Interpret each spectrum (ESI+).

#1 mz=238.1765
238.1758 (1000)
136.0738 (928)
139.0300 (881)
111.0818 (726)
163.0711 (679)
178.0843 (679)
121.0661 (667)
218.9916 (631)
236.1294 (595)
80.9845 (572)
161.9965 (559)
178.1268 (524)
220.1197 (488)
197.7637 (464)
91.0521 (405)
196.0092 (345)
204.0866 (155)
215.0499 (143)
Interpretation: The ion is C12H25NNaO2+. This ion alone may not settle the call. Retention time: 4.7 min.

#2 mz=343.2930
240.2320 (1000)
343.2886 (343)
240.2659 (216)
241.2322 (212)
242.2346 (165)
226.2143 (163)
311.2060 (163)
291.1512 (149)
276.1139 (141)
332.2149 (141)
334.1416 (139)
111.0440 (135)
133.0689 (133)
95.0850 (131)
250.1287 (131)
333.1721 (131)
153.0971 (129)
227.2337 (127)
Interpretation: Best ion formula, uncertain: C19H39N2O3+. A better scan would help confirm this. Retention time: 5.0 min.

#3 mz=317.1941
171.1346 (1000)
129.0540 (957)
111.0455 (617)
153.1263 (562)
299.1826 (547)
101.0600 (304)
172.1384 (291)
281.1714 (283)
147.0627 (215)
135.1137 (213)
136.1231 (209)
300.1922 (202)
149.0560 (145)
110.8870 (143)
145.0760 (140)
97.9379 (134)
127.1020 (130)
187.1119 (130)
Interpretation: Ion C16H29O6+, likely [M+H]+ of C16H28O6; structure open. Much of the strong signal is not assigned to this ion. Retention time: 4.7 min.

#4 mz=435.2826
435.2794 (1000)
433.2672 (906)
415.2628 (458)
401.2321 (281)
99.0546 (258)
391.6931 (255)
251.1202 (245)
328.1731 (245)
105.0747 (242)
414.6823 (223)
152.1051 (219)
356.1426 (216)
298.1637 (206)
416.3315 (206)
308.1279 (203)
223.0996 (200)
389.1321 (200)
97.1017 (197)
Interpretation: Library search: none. No confident formula. By mass alone: 99.0546 C4H7N2O+, 97.1017 C7H13+. Retention time: 5.0 min.

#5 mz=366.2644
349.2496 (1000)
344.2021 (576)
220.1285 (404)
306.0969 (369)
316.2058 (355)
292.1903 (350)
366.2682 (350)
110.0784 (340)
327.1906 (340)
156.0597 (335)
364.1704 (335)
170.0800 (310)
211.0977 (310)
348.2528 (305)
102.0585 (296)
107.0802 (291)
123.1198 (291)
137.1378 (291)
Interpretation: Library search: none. No confident formula. Mass differences fit H2O to 348.2528. By mass alone: 107.0802 C3H11N2O2+. Retention time: 5.2 min.

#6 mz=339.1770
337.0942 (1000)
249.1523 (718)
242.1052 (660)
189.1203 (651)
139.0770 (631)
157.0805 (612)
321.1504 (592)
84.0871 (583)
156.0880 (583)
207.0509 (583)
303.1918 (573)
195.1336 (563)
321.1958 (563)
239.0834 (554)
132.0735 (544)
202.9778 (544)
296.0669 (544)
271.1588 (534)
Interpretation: Best ion formula, uncertain: C16H28NaO6+. This ion alone may not settle the call. Much of the strong signal is not assigned to this ion. Retention time: 4.6 min.

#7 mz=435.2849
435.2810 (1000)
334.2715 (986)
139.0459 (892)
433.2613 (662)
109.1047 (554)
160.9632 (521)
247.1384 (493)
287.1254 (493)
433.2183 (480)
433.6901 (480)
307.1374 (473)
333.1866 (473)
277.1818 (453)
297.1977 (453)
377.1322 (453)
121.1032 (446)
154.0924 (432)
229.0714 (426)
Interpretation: Best ion formula, uncertain: C24H39N2O5+. A better scan would help confirm this. Much of the strong signal is not assigned to this ion. Retention time: 5.1 min.

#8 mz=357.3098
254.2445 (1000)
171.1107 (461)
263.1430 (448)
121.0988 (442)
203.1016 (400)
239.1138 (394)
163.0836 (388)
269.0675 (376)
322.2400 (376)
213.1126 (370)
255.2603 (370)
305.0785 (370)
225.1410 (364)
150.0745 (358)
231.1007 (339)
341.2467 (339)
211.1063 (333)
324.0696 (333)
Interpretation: Best ion formula, uncertain: C20H41N2O3+. Much of the strong signal is not assigned to this ion. Retention time: 5.0 min.

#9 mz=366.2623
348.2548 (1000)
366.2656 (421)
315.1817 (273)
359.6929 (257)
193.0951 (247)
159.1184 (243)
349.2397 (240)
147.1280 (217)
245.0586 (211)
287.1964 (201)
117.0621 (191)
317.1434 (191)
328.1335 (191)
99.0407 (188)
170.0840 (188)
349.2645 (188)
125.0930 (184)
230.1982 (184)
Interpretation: Best ion formula, uncertain: C21H36NO4+. Much of the strong signal is not assigned to this ion. Retention time: 5.1 min.

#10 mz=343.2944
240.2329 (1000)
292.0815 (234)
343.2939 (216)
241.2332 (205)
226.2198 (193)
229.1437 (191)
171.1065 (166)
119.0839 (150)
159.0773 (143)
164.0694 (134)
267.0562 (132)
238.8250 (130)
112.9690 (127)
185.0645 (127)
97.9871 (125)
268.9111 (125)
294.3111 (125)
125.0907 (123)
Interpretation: Best ion formula, uncertain: C19H39N2O3+. Retention time: 5.1 min.

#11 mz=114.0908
114.0923 (1000) C6H12NO+ (precursor)
96.0799 (120) C6H10N+ (H2O lost)
99.8555 (96)
Interpretation: The ion is C6H12NO+. A better scan would help confirm this. Retention time: 4.7 min.

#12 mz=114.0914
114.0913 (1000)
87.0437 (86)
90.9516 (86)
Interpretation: The ion is C6H12NO+. A better scan would help confirm this. Retention time: 5.1 min.

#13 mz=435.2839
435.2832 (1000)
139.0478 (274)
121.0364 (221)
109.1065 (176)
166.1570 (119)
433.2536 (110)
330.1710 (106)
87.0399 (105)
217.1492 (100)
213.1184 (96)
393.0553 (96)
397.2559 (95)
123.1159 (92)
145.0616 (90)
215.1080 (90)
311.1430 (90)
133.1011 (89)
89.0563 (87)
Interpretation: Best ion formula, uncertain: C24H39N2O5+. Retention time: 4.9 min.

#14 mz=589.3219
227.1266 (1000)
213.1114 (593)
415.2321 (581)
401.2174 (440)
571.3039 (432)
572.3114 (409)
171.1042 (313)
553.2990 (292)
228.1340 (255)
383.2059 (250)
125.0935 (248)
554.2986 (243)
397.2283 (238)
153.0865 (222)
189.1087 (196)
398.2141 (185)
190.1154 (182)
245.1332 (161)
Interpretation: The ion is C29H49O12+. A better scan would help confirm this. Retention time: 5.2 min.

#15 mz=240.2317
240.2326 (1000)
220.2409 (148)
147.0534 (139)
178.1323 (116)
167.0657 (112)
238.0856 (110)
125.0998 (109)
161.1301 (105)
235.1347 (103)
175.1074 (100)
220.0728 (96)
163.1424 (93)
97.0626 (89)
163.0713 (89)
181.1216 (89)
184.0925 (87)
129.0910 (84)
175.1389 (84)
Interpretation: Best ion formula, uncertain: C15H30NO+. A better scan would help confirm this. Retention time: 4.8 min.

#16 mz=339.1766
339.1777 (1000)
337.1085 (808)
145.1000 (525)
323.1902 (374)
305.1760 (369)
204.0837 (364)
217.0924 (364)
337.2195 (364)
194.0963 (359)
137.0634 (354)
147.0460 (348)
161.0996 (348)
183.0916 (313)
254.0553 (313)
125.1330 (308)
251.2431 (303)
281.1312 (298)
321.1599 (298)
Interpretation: Best ion formula, uncertain: C16H28NaO6+. This ion alone may not settle the call. Much of the strong signal is not assigned to this ion. Retention time: 4.7 min.

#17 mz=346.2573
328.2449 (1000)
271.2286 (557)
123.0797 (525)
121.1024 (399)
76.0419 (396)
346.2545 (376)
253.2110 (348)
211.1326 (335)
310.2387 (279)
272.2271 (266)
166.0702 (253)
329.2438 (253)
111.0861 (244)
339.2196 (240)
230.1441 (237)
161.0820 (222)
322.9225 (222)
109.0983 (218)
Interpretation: Best ion formula, uncertain: C18H36NO5+. Much of the strong signal is not assigned to this ion. Retention time: 4.5 min.

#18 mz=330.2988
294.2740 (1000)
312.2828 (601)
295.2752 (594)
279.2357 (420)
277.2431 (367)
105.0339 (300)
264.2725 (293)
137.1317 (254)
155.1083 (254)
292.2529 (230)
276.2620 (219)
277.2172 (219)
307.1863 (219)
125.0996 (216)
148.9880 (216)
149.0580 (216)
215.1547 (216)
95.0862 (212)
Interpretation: Best ion formula, uncertain: C19H40NO3+. A better scan would help confirm this. Much of the strong signal is not assigned to this ion. Retention time: 5.2 min.

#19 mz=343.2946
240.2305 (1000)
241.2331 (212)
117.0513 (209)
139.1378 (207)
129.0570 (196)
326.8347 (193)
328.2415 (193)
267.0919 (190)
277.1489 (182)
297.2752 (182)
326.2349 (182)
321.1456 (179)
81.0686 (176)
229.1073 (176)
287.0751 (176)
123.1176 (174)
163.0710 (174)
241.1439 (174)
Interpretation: Best ion formula, uncertain: C19H39N2O3+. Much of the strong signal is not assigned to this ion. Retention time: 5.3 min.

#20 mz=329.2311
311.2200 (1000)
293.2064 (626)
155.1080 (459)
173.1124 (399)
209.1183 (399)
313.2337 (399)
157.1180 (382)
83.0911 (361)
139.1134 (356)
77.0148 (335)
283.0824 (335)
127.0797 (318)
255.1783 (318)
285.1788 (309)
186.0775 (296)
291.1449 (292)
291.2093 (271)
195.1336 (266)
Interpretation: Best ion formula, uncertain: C18H33O5+. A better scan would help confirm this. Much of the strong signal is not assigned to this ion. Retention time: 4.6 min.

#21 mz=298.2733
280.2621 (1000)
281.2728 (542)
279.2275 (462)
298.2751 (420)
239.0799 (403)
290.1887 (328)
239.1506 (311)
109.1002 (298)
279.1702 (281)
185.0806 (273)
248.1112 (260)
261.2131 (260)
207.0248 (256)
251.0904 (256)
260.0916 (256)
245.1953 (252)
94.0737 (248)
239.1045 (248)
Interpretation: The ion is C18H36NO2+. Much of the strong signal is not assigned to this ion. Retention time: 5.1 min.

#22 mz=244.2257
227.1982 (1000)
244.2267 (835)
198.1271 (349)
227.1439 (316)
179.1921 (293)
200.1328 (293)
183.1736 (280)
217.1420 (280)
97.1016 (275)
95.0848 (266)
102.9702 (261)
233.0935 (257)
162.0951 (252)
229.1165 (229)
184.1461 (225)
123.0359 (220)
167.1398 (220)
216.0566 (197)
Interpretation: Best ion formula, uncertain: C14H30NO2+. Retention time: 5.1 min.

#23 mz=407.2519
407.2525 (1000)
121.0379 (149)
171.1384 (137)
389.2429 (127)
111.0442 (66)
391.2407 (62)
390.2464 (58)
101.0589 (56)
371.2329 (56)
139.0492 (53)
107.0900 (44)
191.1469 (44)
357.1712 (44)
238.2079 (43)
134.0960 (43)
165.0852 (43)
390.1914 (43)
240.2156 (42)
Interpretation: Best ion formula, uncertain: C22H35N2O5+. Retention time: 5.1 min.

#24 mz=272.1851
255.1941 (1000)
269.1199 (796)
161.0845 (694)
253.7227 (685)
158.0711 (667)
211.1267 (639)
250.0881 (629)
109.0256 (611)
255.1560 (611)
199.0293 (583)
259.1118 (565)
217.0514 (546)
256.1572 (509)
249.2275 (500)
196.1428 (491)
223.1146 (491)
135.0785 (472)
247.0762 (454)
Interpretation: Best ion formula, uncertain: C14H26NO4+. A better scan would help confirm this. Much of the strong signal is not assigned to this ion. Retention time: 4.7 min.

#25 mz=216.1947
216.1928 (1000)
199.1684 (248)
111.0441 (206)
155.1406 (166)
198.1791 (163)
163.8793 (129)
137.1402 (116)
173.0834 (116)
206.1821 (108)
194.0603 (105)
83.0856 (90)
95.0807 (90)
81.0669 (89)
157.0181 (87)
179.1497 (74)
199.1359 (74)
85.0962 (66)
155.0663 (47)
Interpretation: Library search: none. No confident formula. Mass differences fit NH3 to 199.1684. By mass alone: 83.0856 C6H11+. Retention time: 4.7 min.

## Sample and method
Source: Homo sapiens
Instrument: maXis
Material: skin swab, index finger
Clinical group: healthy
Method: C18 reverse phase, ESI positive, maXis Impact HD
Extract: ethanol-water (1:1)
Data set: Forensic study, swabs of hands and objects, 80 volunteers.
Tags: Forensic, Objects, Human habitat, Hands, Skin, Swab
